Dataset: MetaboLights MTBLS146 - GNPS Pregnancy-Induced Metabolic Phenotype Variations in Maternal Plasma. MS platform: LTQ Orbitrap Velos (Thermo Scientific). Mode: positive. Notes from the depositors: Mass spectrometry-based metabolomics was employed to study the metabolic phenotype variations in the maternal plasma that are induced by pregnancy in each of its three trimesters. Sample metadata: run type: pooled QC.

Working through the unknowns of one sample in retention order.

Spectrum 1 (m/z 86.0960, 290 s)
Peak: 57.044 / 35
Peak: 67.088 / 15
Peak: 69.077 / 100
Ion formula probably C5H12N+. A better scan would help confirm this. Some main peaks are unassigned, so the spectrum may be mixed.

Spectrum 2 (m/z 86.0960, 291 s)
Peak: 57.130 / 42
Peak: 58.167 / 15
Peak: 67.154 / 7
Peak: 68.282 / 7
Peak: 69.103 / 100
Ion formula probably C5H12N+. A better scan would help confirm this. Some main peaks are unassigned, so the spectrum may be mixed.

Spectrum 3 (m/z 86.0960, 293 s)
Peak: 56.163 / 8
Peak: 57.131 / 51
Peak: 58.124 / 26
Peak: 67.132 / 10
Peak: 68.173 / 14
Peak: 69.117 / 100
Ion formula probably C5H12N+. A better scan would help confirm this. Some main peaks are unassigned, so the spectrum may be mixed.

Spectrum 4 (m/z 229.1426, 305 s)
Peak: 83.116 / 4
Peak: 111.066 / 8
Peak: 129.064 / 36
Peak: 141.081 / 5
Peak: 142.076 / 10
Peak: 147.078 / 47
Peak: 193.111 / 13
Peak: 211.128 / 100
Likely formula C12H20O4 ([M+H]+, ion C12H21O4+). Some main peaks are unassigned, so the spectrum may be mixed.

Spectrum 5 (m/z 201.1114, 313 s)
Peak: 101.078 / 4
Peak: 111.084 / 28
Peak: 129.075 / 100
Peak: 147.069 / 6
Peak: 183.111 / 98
Ion formula probably C10H17O4+. A better scan would help confirm this. Some main peaks are unassigned, so the spectrum may be mixed.

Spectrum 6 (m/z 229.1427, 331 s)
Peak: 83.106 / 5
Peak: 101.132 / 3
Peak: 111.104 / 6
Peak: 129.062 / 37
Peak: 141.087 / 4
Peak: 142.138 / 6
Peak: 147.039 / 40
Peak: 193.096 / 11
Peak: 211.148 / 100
Ion formula probably C12H21O4+. A better scan would help confirm this. Some main peaks are unassigned, so the spectrum may be mixed.

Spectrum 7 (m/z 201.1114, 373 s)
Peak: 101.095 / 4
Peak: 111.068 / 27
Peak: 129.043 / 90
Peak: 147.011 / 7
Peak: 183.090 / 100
Ion formula probably C10H17O4+. A better scan would help confirm this. Some main peaks are unassigned, so the spectrum may be mixed.

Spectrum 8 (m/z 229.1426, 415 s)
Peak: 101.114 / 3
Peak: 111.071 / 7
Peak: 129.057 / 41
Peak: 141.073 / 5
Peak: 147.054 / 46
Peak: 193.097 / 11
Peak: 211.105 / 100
Ion formula C12H21O4+; adduct and structure open. A better scan would help confirm this. Some main peaks are unassigned, so the spectrum may be mixed.

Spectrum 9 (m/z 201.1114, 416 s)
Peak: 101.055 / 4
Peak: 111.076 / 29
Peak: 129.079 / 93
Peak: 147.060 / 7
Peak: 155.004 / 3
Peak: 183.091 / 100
Ion formula probably C10H17O4+. A better scan would help confirm this. Some main peaks are unassigned, so the spectrum may be mixed.

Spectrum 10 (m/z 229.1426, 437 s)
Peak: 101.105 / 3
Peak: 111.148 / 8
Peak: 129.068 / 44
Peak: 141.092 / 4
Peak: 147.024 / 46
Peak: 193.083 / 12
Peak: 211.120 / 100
Ion formula probably C12H21O4+. A better scan would help confirm this. Some main peaks are unassigned, so the spectrum may be mixed.

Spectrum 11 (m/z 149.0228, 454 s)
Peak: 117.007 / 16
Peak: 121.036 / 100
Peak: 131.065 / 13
Ion formula probably C8H5O3+. A better scan would help confirm this. Some main peaks are unassigned, so the spectrum may be mixed.

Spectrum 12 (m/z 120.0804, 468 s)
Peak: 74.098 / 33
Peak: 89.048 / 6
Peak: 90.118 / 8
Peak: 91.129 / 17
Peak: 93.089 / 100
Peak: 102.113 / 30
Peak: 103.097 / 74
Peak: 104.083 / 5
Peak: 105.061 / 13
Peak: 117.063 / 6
Ion formula probably C8H10N+. A better scan would help confirm this. Some main peaks are unassigned, so the spectrum may be mixed.

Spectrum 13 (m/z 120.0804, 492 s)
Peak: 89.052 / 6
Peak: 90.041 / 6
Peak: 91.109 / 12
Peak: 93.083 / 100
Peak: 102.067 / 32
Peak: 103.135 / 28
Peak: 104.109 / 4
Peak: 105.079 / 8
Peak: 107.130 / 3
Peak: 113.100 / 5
Ion formula probably C8H10N+. A better scan would help confirm this. Some main peaks are unassigned, so the spectrum may be mixed.

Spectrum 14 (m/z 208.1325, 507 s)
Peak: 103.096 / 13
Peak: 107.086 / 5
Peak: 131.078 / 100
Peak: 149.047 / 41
Ion formula probably C12H18NO2+. A better scan would help confirm this. Some main peaks are unassigned, so the spectrum may be mixed.

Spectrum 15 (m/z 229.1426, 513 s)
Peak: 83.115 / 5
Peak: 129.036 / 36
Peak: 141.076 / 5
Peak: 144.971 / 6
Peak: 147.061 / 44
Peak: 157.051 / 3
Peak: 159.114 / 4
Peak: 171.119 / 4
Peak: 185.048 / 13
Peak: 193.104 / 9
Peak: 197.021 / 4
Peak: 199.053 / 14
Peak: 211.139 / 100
Ion formula probably C12H21O4+. A better scan would help confirm this. Some main peaks are unassigned, so the spectrum may be mixed.

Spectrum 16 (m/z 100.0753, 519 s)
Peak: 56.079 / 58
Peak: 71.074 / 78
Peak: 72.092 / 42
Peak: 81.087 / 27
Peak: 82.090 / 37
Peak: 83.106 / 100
Ion formula probably C5H10NO+. Some main peaks are unassigned, so the spectrum may be mixed.

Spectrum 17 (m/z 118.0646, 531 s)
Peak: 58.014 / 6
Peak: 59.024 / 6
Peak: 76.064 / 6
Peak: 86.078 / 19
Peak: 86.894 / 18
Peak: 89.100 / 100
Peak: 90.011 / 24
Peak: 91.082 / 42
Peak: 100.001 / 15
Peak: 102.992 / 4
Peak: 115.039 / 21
Ion formula probably C8H8N+. A better scan would help confirm this. Some main peaks are unassigned, so the spectrum may be mixed.

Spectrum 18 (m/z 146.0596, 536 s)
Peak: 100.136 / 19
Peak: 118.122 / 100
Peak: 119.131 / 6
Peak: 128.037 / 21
Ion formula probably C9H8NO+. A better scan would help confirm this. Some main peaks are unassigned, so the spectrum may be mixed.

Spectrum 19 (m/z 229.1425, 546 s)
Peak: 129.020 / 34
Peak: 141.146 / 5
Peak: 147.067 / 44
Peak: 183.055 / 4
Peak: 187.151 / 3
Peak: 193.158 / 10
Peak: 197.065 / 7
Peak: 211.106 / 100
Ion formula probably C12H21O4+. A better scan would help confirm this. Some main peaks are unassigned, so the spectrum may be mixed.

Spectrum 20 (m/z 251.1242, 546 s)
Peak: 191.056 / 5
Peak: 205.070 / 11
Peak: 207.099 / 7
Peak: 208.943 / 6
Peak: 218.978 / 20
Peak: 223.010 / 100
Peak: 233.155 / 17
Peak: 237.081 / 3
Ion formula probably C12H20NaO4+. This ion alone may not settle the call. Some main peaks are unassigned, so the spectrum may be mixed.

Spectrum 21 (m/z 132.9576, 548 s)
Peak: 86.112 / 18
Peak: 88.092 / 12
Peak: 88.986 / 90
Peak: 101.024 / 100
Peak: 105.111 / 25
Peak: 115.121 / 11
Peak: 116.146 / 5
Reads as inorganic or metal-containing ion. A better scan would help confirm this. Estimated probability 0.59.

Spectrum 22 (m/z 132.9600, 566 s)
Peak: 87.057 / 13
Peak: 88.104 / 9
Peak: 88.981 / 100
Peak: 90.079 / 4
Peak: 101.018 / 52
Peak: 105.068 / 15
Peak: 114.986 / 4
Reads as inorganic or metal-containing ion. A better scan would help confirm this. Estimated probability 0.78.

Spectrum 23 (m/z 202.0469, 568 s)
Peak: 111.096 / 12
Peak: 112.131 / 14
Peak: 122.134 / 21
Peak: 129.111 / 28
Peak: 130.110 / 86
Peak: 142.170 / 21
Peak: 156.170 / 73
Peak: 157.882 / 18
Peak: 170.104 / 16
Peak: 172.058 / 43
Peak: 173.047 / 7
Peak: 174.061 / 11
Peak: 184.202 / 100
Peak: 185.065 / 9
Ion formula C9H9NNaO3+; adduct and structure open. This ion alone may not settle the call. Some main peaks are unassigned, so the spectrum may be mixed.

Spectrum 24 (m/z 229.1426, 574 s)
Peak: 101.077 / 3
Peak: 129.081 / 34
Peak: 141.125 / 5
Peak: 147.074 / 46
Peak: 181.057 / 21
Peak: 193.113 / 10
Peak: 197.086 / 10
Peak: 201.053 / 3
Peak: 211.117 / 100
Ion formula probably C12H21O4+. A better scan would help confirm this. Some main peaks are unassigned, so the spectrum may be mixed.

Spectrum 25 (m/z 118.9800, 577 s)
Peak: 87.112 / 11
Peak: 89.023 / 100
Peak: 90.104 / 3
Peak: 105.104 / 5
Reads as inorganic or metal-containing ion. A better scan would help confirm this. Estimated probability 0.78.

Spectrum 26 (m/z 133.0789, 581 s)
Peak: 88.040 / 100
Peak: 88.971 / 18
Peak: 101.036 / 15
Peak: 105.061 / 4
Ion formula probably C5H13N2S+. A better scan would help confirm this. Some main peaks are unassigned, so the spectrum may be mixed.

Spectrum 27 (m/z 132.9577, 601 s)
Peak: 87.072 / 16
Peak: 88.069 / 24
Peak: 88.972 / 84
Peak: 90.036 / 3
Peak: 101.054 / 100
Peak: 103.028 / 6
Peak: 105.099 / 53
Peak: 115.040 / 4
Reads as inorganic or metal-containing ion. A better scan would help confirm this. Estimated probability 0.75.

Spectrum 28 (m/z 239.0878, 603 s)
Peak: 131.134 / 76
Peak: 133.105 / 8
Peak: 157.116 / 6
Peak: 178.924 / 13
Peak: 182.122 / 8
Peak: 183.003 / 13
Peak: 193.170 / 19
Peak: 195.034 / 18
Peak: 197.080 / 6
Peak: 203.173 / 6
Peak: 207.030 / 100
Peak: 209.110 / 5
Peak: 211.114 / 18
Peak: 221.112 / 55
Reads as siloxane background ion. A better scan would help confirm this. Estimated probability 0.78.

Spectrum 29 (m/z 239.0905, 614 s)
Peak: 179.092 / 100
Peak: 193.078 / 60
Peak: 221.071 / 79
Ion formula probably C12H15O5+. A better scan would help confirm this. Some main peaks are unassigned, so the spectrum may be mixed.
